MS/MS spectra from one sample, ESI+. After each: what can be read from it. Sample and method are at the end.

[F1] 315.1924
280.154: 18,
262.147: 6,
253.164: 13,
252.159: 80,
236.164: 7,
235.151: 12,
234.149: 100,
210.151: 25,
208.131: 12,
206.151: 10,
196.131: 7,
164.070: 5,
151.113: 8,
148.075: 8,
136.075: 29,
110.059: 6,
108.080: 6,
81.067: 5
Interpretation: Neutral losses: H2O + NH3 to 280.154. Fragments: 252.159 C14H22NO3+, 234.149 C14H20NO2+, 136.075 C8H10NO+. Likely CCCCCCC1=C(C)C(=O)N(C(C(=O)O)C(C)O)C1=O (C15H23NO5, [M+NH4]+). Retention time: 3.3 min.
Ranked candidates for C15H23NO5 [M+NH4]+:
  CCCCCCC1=C(C)C(=O)N(C(C(=O)O)C(C)O)C1=O (0.89)
  none of these (0.11)

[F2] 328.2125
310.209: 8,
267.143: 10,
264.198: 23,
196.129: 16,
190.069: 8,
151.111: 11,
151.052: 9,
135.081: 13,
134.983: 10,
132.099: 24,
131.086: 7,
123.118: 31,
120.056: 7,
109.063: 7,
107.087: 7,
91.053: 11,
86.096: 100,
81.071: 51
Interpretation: Neutral losses: CH2O2 + H2O to 264.198. Ion formula probably C17H30NO5+. Retention time: 3.3 min.

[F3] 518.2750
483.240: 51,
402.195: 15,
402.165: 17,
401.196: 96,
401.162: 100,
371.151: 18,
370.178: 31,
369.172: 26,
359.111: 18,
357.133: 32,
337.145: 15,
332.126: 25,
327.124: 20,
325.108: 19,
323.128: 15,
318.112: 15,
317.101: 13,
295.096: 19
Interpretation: Neutral losses: H2O + NH3 to 483.240. Peaks explained: 483.240 C28H35O7+, 401.196 C23H29O6+. The ion is C28H40NO8+. Retention time: 3.5 min.

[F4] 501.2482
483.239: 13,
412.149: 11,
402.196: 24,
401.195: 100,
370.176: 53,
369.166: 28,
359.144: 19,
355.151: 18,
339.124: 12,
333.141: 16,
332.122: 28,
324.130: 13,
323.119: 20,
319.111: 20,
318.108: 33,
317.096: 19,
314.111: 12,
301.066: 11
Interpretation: Neutral losses: H2O to 483.239. Fragments: 401.195 C23H29O6+, 369.166 C22H25O5+, 355.151 C21H23O5+. [M+H]+ of C28H36O8; a weak lead is Angeloylgomisin H, CC=C(C)C(=O)Oc1c(OC)c(OC)cc2c1-c1c(cc(OC)c(OC)c1OC)CC(C)(O)C(C)C2 or something close to it. Retention time: 3.9 min.
Ranked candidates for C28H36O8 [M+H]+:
  CC=C(C)C(=O)Oc1c(OC)c(OC)cc2c1-c1c(cc(OC)c(OC)c1OC)C(O)C(C)C(C)C2 (0.16)
  Angeloylgomisin H, CC=C(C)C(=O)Oc1c(OC)c(OC)cc2c1-c1c(cc(OC)c(OC)c1OC)CC(C)(O)C(C)C2 (0.13)
  CC=C(C)C(=O)Oc1cc2c(c(OC)c1OC)-c1c(cc(OC)c(OC)c1OC)CC(C)(O)C(C)C2 (0.10)
  CC=C(C)C(=O)OC1c2cc(OC)c(OC)c(OC)c2-c2c(cc(OC)c(OC)c2O)CC(C)C1C (0.06)
  CC=C(C)C(=O)OC1(C)Cc2cc(OC)c(OC)c(OC)c2-c2c(cc(OC)c(OC)c2O)CC1C (0.05)
  none of these (0.50)

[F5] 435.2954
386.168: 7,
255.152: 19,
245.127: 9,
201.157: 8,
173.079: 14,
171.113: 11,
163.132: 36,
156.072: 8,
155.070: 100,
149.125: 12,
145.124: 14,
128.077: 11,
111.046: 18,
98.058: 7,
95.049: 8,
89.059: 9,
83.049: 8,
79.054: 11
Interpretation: Peaks explained: 163.132 C8H19O3+, 155.070 C8H11O3+. [M+H]+ of C22H42O8; a weak lead is Bis[2-(2-butoxyethoxy)ethyl] hexandioate, CCCCOCCOCCOC(=O)CCCCC(=O)OCCOCCOCCCC or something close to it. Retention time: 3.9 min.
Ranked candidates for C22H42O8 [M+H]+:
  Bis[2-(2-butoxyethoxy)ethyl] hexandioate, CCCCOCCOCCOC(=O)CCCCC(=O)OCCOCCOCCCC (0.45)
  CCCCCCCCCCCC(=O)OCC(O)C1OCC(OCCO)C1OCCO (0.12)
  bis[2-(4-ethoxybutoxy)ethyl] hexanedioate, CCOCCCCOCCOC(=O)CCCCC(=O)OCCOCCCCOCC (0.04)
  bis[2-(2-butan-2-yloxyethoxy)ethyl] hexanedioate, CCC(C)OCCOCCOC(=O)CCCCC(=O)OCCOCCOC(C)CC (0.03)
  bis[2-(2-butoxyethoxy)ethyl] 3-methylpentanedioate, CCCCOCCOCCOC(=O)CC(C)CC(=O)OCCOCCOCCCC (0.03)
  none of these (0.33)

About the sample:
Acquired on: Maxis II HD Bruker q-TOF
Preparation in this study: Pooled pure compounds per plate column, analysed by LC-ESI-MS/MS on a Maxis II HD Bruker q-TOF in positive mode with one LC method.
Run details: run type: standard; material: 2-(3-hexyl-4-methyl-2,5-dioxopyrrol-1-yl)-3-hydroxybutanoic acid
Project: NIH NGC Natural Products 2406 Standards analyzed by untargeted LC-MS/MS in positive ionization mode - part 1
Tags: Natural Products, NIH, Standards, Spectral libraries, Pure compounds
